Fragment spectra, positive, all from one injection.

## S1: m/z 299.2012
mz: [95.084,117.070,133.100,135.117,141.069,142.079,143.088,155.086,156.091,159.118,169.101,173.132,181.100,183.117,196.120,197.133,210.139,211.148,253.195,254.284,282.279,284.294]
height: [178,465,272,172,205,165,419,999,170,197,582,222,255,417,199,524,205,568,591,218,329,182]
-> Ion formula C20H27O2+; adduct and structure open. This scan alone may not settle the call. (p = 0.98). RT 3.4 min.
Peak assignments: 117.070 = C9H9+; 133.100 = C10H13+; 135.117 = C10H15+; 141.069 = C11H9+; 155.086 = C12H11+; 159.118 = C12H15+; 169.101 = C13H13+; 173.132 = C13H17+; 181.100 = C14H13+; 183.117 = C14H15+; 197.133 = C15H17+; 211.148 = C16H19+; 253.195 = C19H25+

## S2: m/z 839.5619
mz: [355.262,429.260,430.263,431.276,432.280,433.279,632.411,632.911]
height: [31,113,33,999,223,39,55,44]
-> Ion formula C48H80NaO10+; adduct and structure open. This scan alone may not settle the call. (p = 0.92). RT 2.6 min.

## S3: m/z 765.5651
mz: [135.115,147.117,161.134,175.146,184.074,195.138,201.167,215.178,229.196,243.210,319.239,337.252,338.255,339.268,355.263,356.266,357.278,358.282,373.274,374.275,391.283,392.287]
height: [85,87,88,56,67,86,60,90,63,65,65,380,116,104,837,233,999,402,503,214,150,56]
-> Best ion formula, uncertain: C48H77O7+. (p = 0.76). RT 2.9 min.
Peak assignments: 147.117 = C11H15+; 161.134 = C12H17+; 195.138 = C12H19O2+; 215.178 = C16H23+; 229.196 = C17H25+; 243.210 = C18H27+; 337.252 = C24H33O+; 339.268 = C24H35O+; 355.263 = C24H35O2+; 357.278 = C24H37O2+; 373.274 = C24H37O3+; 391.283 = C24H39O4+

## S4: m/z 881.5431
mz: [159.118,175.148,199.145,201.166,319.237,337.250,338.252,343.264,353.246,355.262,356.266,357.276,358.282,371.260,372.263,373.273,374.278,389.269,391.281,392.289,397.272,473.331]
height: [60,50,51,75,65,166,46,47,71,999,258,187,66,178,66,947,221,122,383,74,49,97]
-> Best ion formula, uncertain: C49H78NaO12+. This ion alone may not settle the call. (p = 0.69). RT 2.6 min.
Peak assignments: 159.118 = C12H15+; 175.148 = C13H19+; 201.166 = C15H21+; 371.260 = C24H35O3+; 473.331 = C29H45O5+

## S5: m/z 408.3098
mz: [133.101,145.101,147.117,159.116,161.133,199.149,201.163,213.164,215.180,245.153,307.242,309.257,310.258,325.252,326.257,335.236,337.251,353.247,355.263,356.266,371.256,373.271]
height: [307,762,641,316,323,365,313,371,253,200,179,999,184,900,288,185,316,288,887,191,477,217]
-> [M+NH4]+ of C24H38O4; probably 12-Ketolithocholic acid, CC(CCC(=O)O)C1CCC2C3CCC4CC(O)CCC4(C)C3CC(=O)C12C or a near isomer. Class: Steroids and steroid derivatives. (p = 0.86). RT 3.0 min.
Peak assignments: 133.101 = C10H13+; 145.101 = C11H13+; 147.117 = C11H15+; 159.116 = C12H15+; 161.133 = C12H17+; 199.149 = C15H19+; 201.163 = C15H21+; 213.164 = C16H21+; 215.180 = C16H23+; 307.242 = C23H31+; 309.257 = C23H33+; 325.252 = C23H33O+; 337.251 = C24H33O+; 355.263 = C24H35O2+; 373.271 = C24H37O3+
Candidates for C24H38O4 [M+NH4]+, with the chance of each: 12-Ketolithocholic acid, CC(CCC(=O)O)C1CCC2C3CCC4CC(O)CCC4(C)C3CC(=O)C12C: 39%; 7alpha-hydroxy-3-oxo-5beta-cholan-24-oate, CC(CCC(=O)O)C1CCC2C3C(O)CC4CC(=O)CCC4(C)C3CCC12C: 8%; 7beta-Hydroxy-12-oxo-5beta-cholan-24-oic Acid, CC(CCC(=O)O)C1CCC2C3C(O)CC4CCCCC4(C)C3CC(=O)C12C: 5%; CC(CCC(=O)O)C1CCC2C3CC(=O)C4CC(O)CCC4(C)C3CCC12C: 3%; none of these: 45%

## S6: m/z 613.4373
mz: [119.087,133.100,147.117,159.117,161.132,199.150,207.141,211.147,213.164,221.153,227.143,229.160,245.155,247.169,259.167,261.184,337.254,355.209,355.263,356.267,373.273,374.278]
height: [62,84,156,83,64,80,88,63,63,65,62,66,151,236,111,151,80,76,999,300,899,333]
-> Low-mass fragments fit 147.117 C11H15+. RT 2.6 min.

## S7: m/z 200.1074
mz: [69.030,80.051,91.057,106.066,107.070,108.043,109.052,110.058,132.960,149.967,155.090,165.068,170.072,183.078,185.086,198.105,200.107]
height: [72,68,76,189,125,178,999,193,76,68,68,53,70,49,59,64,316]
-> Ion C13H14NO+, likely [M+H]+ of C13H13NO; structure open. Class: Benzene and substituted derivatives. This scan alone may not settle the call. (p = 0.93). RT 2.8 min.
Peak assignments: 80.051 = C5H6N+; 106.066 = C7H8N+; 108.043 = C6H6NO+

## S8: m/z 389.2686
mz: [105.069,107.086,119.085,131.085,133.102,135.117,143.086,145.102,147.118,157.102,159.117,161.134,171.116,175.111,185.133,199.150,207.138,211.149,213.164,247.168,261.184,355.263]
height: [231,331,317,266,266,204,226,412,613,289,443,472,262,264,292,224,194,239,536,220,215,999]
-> Ion formula C24H37O4+; adduct and structure open. Class: Steroids and steroid derivatives. (p = 1.00). RT 2.7 min.
Peak assignments: 105.069 = C8H9+; 107.086 = C8H11+; 119.085 = C9H11+; 131.085 = C10H11+; 133.102 = C10H13+; 135.117 = C10H15+; 143.086 = C11H11+; 145.102 = C11H13+; 147.118 = C11H15+; 157.102 = C12H13+; 159.117 = C12H15+; 161.134 = C12H17+; 171.116 = C13H15+; 175.111 = C12H15O+; 185.133 = C14H17+; 199.150 = C15H19+; 207.138 = C13H19O2+; 211.149 = C16H19+; 213.164 = C16H21+; 247.168 = C16H23O2+; 261.184 = C17H25O2+

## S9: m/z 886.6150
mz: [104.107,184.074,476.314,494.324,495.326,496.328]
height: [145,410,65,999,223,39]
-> Best ion formula, uncertain: C48H89NO11P+. This scan alone may not settle the call. (p = 0.75). RT 3.2 min.
Peak assignments: 104.107 = C5H14NO+; 494.324 = C24H49NO7P+

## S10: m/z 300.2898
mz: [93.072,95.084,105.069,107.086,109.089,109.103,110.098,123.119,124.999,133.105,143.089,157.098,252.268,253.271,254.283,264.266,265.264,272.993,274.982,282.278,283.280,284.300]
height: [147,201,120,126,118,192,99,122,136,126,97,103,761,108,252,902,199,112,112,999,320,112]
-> Tentatively the lipid SPB 18:1;O2 (C18H37NO2, [M+H]+). (p = 0.58). RT 3.3 min.
Peak assignments: 95.084 = C7H11+; 105.069 = C8H9+; 107.086 = C8H11+; 110.098 = C7H12N+; 252.268 = C17H34N+; 254.283 = C17H36N+; 264.266 = C18H34N+; 282.278 = C18H36NO+

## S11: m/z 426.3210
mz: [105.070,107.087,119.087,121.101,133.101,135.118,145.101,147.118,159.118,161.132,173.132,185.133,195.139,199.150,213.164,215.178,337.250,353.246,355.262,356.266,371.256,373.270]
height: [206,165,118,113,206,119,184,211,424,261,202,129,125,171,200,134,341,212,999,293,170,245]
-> Likely Muricholic acid, CC(CCC(=O)O)C1CCC2C3C(O)C(O)C4CC(O)CCC4(C)C3CCC12C (C24H40O5, [M+NH4]+). Class: Steroids and steroid derivatives. (p = 0.71). RT 2.6 min.
Peak assignments: 105.070 = C8H9+; 107.087 = C8H11+; 119.087 = C9H11+; 121.101 = C9H13+; 133.101 = C10H13+; 135.118 = C10H15+; 145.101 = C11H13+; 147.118 = C11H15+; 159.118 = C12H15+; 161.132 = C12H17+; 173.132 = C13H17+; 185.133 = C14H17+; 195.139 = C12H19O2+; 199.150 = C15H19+; 213.164 = C16H21+; 215.178 = C16H23+; 337.250 = C24H33O+; 355.262 = C24H35O2+; 373.270 = C24H37O3+
Candidates for C24H40O5 [M+NH4]+, with the chance of each: Muricholic acid, CC(CCC(=O)O)C1CCC2C3C(O)C(O)C4CC(O)CCC4(C)C3CCC12C: 71%; CC(CCC(=O)O)C1CCC2C3C(O)CC4CC(O)CCC4(C)C3C(O)CC12C: 5%; none of these: 24%

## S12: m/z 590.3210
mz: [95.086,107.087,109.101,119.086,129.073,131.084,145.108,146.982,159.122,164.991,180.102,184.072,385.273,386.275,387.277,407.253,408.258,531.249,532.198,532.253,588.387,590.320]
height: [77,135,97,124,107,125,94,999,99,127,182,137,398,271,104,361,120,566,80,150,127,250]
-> Tentatively the lipid LPC 22:6 (C30H50NO7P, [M+Na]+). (p = 0.53). RT 3.4 min.
Peak assignments: 95.086 = C7H11+; 107.087 = C8H11+; 109.101 = C8H13+; 119.086 = C9H11+; 146.982 = C2H5NaO4P+; 164.991 = C2H7NaO5P+; 180.102 = C10H14NO2+; 531.249 = C27H41NaO7P+; 590.320 = C30H50NNaO7P+ precursor

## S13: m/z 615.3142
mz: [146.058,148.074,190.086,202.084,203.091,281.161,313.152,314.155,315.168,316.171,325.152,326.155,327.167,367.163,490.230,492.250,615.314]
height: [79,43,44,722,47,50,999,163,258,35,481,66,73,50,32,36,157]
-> Tentatively Urobilinogen, CCC1=C(C)C(Cc2[nH]c(Cc3[nH]c(CC4NC(=O)C(C)=C4CC)c(C)c3CCC(=O)O)c(CCC(=O)O)c2C)NC1=O (C33H44N4O6, [M+Na]+). Class: Tetrapyrroles and derivatives. (p = 0.57). RT 2.7 min.
Peak assignments: 146.058 = C7H9NNaO+; 148.074 = C7H11NNaO+; 615.314 = C33H44N4NaO6+ precursor
Candidates for C33H44N4O6 [M+Na]+, with the chance of each: Urobilinogen, CCC1=C(C)C(Cc2[nH]c(Cc3[nH]c(CC4NC(=O)C(C)=C4CC)c(C)c3CCC(=O)O)c(CCC(=O)O)c2C)NC1=O: 57%; CCC1=C(C)C(Cc2[nH]c(Cc3[nH]c(CC4NC(=O)C(CC)=C4C)c(C)c3CCC(=O)O)c(CCC(=O)O)c2C)NC1=O: 16%; none of these: 27%

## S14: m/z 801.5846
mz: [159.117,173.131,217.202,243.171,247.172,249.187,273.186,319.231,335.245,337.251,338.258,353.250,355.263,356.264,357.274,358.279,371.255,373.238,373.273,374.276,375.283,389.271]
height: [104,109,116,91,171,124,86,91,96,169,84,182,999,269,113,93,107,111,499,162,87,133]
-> Ion C48H81O9+, likely [M+H]+ of C48H80O9; structure open. This scan alone may not settle the call. (p = 0.71). RT 2.7 min.
Peak assignments: 159.117 = C12H15+; 173.131 = C13H17+; 249.187 = C16H25O2+; 273.186 = C18H25O2+; 335.245 = C17H35O6+; 337.251 = C24H33O+; 355.263 = C24H35O2+; 371.255 = C24H35O3+; 373.238 = C23H33O4+; 373.273 = C24H37O3+; 389.271 = C24H37O4+
Candidates for C48H80O9 [M+H]+, with the chance of each: CC(CCC(=O)O)C1CCC(C)C2C(O)CC3CC(OC(=O)CCC(C)C4CCC5C6C(O)CC7CC(O)CCC7(C)C6CC(O)C45C)CCC3(C)C2CC(O)C1: 25%; none of these: 75%

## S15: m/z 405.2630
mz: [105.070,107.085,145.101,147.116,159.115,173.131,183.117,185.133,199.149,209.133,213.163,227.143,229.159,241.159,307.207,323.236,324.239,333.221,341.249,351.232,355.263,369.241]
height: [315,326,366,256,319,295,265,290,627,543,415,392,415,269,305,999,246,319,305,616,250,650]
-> Ion C24H37O5+, likely [M+H]+ of C24H36O5; structure open. (p = 0.91). RT 2.4 min.
Peak assignments: 105.070 = C8H9+; 107.085 = C8H11+; 145.101 = C11H13+; 147.116 = C11H15+; 173.131 = C13H17+; 183.117 = C14H15+; 185.133 = C14H17+; 199.149 = C15H19+; 209.133 = C16H17+; 213.163 = C16H21+; 227.143 = C16H19O+; 229.159 = C16H21O+; 241.159 = C17H21O+; 307.207 = C22H27O+; 323.236 = C23H31O+; 333.221 = C24H29O+; 341.249 = C23H33O2+; 351.232 = C24H31O2+; 369.241 = C24H33O3+
Candidates for C24H36O5 [M+H]+, with the chance of each: 7beta-hydroxy-3,12-dioxo-5beta-cholan-24-oate, CC(CCC(=O)O)C1CCC2C3C(O)CC4CC(=O)CCC4(C)C3CC(=O)C12C: 9%; 3alpha-Hydroxy-11,12-dioxo-5beta-cholan-24-oic Acid, CC(CCC(=O)O)C1CCC2C3CCC4CC(O)CCC4(C)C3C(=O)C(=O)C12C: 4%; none of these: 87%

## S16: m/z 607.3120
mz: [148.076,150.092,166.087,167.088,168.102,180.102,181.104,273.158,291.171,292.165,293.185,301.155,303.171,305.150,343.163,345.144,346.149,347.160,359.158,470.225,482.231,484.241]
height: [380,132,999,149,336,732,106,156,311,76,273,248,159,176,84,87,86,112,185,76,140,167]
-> Ion C33H43N4O7+, likely [M+H]+ of C33H42N4O7; structure open. Class: Tetrapyrroles and derivatives. (p = 0.80). RT 2.4 min.
Peak assignments: 148.076 = C9H10NO+; 150.092 = C9H12NO+; 166.087 = C9H12NO2+; 168.102 = C9H14NO2+; 180.102 = C10H14NO2+; 291.171 = C16H23N2O3+; 292.165 = C15H22N3O3+; 293.185 = C16H25N2O3+; 301.155 = C17H21N2O3+; 303.171 = C17H23N2O3+; 305.150 = C16H21N2O4+; 470.225 = C25H32N3O6+; 484.241 = C26H34N3O6+

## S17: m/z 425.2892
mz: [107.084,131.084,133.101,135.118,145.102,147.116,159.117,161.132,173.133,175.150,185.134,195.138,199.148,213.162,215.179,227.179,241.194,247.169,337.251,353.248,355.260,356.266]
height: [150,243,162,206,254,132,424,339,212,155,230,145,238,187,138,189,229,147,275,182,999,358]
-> Ion C24H41O6+, likely [M+H]+ of C24H40O6; structure open. (p = 0.86). RT 2.4 min.
Peak assignments: 131.084 = C10H11+; 133.101 = C10H13+; 135.118 = C10H15+; 145.102 = C11H13+; 147.116 = C11H15+; 159.117 = C12H15+; 161.132 = C12H17+; 173.133 = C13H17+; 185.134 = C14H17+; 195.138 = C12H19O2+; 199.148 = C15H19+; 213.162 = C16H21+; 215.179 = C16H23+; 227.179 = C17H23+; 247.169 = C16H23O2+; 353.248 = C24H33O2+

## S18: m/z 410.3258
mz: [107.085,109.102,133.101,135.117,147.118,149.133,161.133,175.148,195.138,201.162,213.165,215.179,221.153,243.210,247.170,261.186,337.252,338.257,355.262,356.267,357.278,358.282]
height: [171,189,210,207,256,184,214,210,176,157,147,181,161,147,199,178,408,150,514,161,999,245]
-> [M+NH4]+ of C24H40O4; probably Deoxycholic acid, CC(CCC(=O)O)C1CCC2C3CCC4CC(O)CCC4(C)C3CC(O)C12C or a near isomer. (p = 0.90). RT 3.3 min.
Peak assignments: 107.085 = C8H11+; 109.102 = C8H13+; 133.101 = C10H13+; 135.117 = C10H15+; 147.118 = C11H15+; 149.133 = C11H17+; 161.133 = C12H17+; 175.148 = C13H19+; 195.138 = C12H19O2+; 201.162 = C15H21+; 213.165 = C16H21+; 215.179 = C16H23+; 221.153 = C14H21O2+; 357.278 = C24H37O2+
Candidates for C24H40O4 [M+NH4]+, with the chance of each: Deoxycholic acid, CC(CCC(=O)O)C1CCC2C3CCC4CC(O)CCC4(C)C3CC(O)C12C: 15%; Hyodeoxycholic acid, CC(CCC(=O)O)C1CCC2C3CC(O)C4CC(O)CCC4(C)C3CCC12C: 11%; ChenoDeoxyCholic acid, CC(CCC(=O)O)C1CCC2C3C(O)CC4CC(O)CCC4(C)C3CCC12C: 7%; CC1CCC2(C)C(C1)CC(O)C1C3CCC(C(C)CCC(=O)O)C3C(O)CC12: 6%; CC(CCC(=O)O)C1CCC2C3CCC4CC(O)CCC4(C)C3C(O)CC12C: 4%; none of these: 57%

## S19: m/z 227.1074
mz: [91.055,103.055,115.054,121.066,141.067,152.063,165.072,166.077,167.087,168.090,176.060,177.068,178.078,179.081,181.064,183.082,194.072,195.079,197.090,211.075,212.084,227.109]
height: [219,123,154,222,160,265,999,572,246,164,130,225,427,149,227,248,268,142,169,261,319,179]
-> Ion formula C15H15O2+; adduct and structure open. (p = 1.00). RT 3.1 min.
Peak assignments: 91.055 = C7H7+; 103.055 = C8H7+; 115.054 = C9H7+; 121.066 = C8H9O+; 167.087 = C13H11+; 177.068 = C14H9+; 181.064 = C13H9O+; 183.082 = C13H11O+; 211.075 = C14H11O2+; 227.109 = C15H15O2+ precursor

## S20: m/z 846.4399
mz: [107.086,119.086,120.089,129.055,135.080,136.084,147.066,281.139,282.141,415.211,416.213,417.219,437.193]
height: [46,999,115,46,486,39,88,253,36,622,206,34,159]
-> Best ion formula, uncertain: C48H64NO12+. This ion alone may not settle the call. (p = 0.73). RT 3.1 min.
Peak assignments: 107.086 = C8H11+; 119.086 = C9H11+; 129.055 = C6H9O3+; 135.080 = C9H11O+; 147.066 = C6H11O4+; 281.139 = C15H21O5+; 415.211 = C24H31O6+

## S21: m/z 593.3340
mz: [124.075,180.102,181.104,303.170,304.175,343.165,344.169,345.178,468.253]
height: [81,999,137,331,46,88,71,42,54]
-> Tentatively Urobilinogen, CCC1=C(C)C(Cc2[nH]c(Cc3[nH]c(CC4NC(=O)C(C)=C4CC)c(C)c3CCC(=O)O)c(CCC(=O)O)c2C)NC1=O (C33H44N4O6, [M+H]+). Class: Tetrapyrroles and derivatives. (p = 0.62). RT 2.9 min.
Peak assignments: 124.075 = C7H10NO+; 180.102 = C10H14NO2+; 303.170 = C17H23N2O3+; 343.165 = C19H23N2O4+
Candidates for C33H44N4O6 [M+H]+, with the chance of each: Urobilinogen, CCC1=C(C)C(Cc2[nH]c(Cc3[nH]c(CC4NC(=O)C(C)=C4CC)c(C)c3CCC(=O)O)c(CCC(=O)O)c2C)NC1=O: 62%; CCC1=C(C)C(Cc2[nH]c(Cc3[nH]c(CC4NC(=O)C(CC)=C4C)c(C)c3CCC(=O)O)c(CCC(=O)O)c2C)NC1=O: 6%; none of these: 32%

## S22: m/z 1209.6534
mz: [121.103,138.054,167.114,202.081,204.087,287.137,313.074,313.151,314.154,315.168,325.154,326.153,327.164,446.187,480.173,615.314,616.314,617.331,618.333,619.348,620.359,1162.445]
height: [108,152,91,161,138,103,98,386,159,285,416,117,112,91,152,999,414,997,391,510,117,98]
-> Best ion formula, uncertain: C66H88N8NaO12+. The selected precursor is its M+2 isotope peak. RT 2.8 min.

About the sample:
Source: Mus musculus
Instrument: impact
Sample: genotype: ApoE knockout; material: feces
Project: ApoE-Knockout Mice Hypoxia Antibiotics
